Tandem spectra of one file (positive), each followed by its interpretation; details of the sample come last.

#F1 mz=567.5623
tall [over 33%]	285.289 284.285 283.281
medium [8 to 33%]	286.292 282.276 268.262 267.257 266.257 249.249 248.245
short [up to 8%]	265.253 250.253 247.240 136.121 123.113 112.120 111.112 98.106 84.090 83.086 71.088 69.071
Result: Possibly a dimer of the ion at 284.285. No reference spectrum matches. Formula: undetermined. Small ions: 83.086 C6H11+, 69.071 C5H9+. RT = 529 s

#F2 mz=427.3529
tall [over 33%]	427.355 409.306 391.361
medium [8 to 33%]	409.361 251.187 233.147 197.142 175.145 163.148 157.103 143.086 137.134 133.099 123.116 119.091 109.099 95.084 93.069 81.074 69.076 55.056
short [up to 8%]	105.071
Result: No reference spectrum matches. Formula: undetermined. Small ions: 143.086 C11H11+, 137.134 C10H17+. RT = 517 s

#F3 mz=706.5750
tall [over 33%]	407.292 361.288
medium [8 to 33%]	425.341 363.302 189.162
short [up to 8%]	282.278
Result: Tentative composition C44H77NNaO4+. Another ion of the same compound would help confirm this. RT = 536 s.
Fragment ions: 407.292 C26H40NaO2+; 282.278 C18H36NO+

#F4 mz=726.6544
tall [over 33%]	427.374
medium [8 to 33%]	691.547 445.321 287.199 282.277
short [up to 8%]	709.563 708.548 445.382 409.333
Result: Tentative composition C46H84N3O3+. Another ion of the same compound would help confirm this. RT = 537 s.
Fragment ions: 445.382 C28H49N2O2+; 287.199 C19H27O2+; 282.277 C18H36NO+

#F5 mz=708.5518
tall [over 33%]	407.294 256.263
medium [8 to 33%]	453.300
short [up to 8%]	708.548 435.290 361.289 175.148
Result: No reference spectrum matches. Formula candidates: C38H79NO8P+ (100% of fragment height). RT = 522 s

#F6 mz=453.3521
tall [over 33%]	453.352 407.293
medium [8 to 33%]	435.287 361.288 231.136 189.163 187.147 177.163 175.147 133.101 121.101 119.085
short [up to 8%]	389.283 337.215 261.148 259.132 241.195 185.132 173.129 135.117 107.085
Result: Tentative composition C25H50NaO5+. Another ion of the same compound would help confirm this. RT = 519 s

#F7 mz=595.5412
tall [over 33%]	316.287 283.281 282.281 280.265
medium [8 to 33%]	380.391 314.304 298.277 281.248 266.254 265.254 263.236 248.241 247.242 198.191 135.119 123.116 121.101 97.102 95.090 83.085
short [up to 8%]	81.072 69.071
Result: Tentative composition C36H71N2O4+. RT = 538 s.
Fragment ions: 380.391 C25H50NO+; 316.287 C18H38NO3+; 314.304 C19H40NO2+; 298.277 C18H36NO2+; 282.281 C18H36NO+; 281.248 C18H33O2+; 280.265 C18H34NO+; 265.254 C18H33O+; 263.236 C18H31O+; 247.242 C18H31+; 123.116 C9H15+; 121.101 C9H13+; 97.102 C7H13+; 83.085 C6H11+; 69.071 C5H9+

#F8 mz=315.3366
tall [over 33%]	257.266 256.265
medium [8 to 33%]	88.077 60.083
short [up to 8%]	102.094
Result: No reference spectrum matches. Formula: undetermined. Losses from the precursor: C3H9N to 256.265. Small ions: 88.077 C4H10NO+. RT = 524 s

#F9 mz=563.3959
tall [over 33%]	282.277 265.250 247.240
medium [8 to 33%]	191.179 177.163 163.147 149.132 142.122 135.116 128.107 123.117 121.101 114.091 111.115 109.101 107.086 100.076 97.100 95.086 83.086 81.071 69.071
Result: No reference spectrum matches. Formula: undetermined. Small ions: 107.086 C8H11+, 97.100 C7H13+, 95.086 C7H11+, 83.086 C6H11+, 81.071 C6H9+, 69.071 C5H9+. RT = 535 s

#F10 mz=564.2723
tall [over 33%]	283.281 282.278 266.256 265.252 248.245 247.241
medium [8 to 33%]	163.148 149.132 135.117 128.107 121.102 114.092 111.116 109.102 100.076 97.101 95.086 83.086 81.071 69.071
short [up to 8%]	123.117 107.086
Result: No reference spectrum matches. Formula: undetermined. Small ions: 135.117 C10H15+, 121.102 C9H13+, 111.116 C8H15+, 109.102 C8H13+, 107.086 C8H11+, 97.101 C7H13+, 95.086 C7H11+, 83.086 C6H11+, 81.071 C6H9+, 69.071 C5H9+. RT = 528 s

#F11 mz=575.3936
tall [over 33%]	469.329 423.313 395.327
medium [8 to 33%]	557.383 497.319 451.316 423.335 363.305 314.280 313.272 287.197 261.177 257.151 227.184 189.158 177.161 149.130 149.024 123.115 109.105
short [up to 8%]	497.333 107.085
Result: Tentative composition C34H55O7+. RT = 516 s.
Fragment ions: 557.383 C34H53O6+; 469.329 C30H45O4+; 423.335 C22H47O7+; 423.313 C25H43O5+; 363.305 C27H39+; 313.272 C19H37O3+; 149.024 C8H5O3+; 107.085 C8H11+

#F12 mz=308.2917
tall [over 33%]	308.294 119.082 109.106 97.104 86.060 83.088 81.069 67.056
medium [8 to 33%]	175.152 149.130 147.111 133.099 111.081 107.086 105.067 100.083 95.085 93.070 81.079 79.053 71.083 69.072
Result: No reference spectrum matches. Formula: undetermined. Small ions: 107.086 C8H11+, 86.060 C4H8NO+. RT = 517 s

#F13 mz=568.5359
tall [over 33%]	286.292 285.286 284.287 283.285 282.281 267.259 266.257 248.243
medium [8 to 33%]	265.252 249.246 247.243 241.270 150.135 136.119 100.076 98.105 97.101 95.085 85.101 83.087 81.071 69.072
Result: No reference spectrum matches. Formula: undetermined. Small ions: 97.101 C7H13+, 85.101 C6H13+, 83.087 C6H11+, 81.071 C6H9+. RT = 528 s

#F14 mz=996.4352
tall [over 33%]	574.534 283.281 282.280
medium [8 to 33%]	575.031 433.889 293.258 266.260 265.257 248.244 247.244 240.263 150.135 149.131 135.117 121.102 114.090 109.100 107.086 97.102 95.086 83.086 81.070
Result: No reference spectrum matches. Formula: undetermined. Small ions: 135.117 C10H15+, 121.102 C9H13+, 107.086 C8H11+, 97.102 C7H13+, 95.086 C7H11+, 83.086 C6H11+. RT = 528 s

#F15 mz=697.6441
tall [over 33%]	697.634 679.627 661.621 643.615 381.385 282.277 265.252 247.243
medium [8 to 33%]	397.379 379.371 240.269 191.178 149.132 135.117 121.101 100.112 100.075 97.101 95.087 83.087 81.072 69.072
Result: Tentative composition C42H85N2O5+. RT = 531 s.
Fragment ions: 661.621 C42H81N2O3+; 643.615 C42H79N2O2+; 397.379 C24H49N2O2+; 381.385 C24H49N2O+; 379.371 C24H47N2O+; 282.277 C18H36NO+; 265.252 C18H33O+; 247.243 C18H31+; 240.269 C16H34N+; 149.132 C11H17+; 135.117 C10H15+; 121.101 C9H13+; 100.112 C6H14N+; 100.075 C5H10NO+; 97.101 C7H13+; 95.087 C7H11+; 83.087 C6H11+

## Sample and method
Source given for the study: unidentified soil organisms
Mass spectrometer: TripleTOF 5600
Sample metadata: method: positive mode, TripleTOF 5600; material: soil
Data set: Nitrogen deposition soil samples
Tags: untargeted soil metabolomics
MassIVE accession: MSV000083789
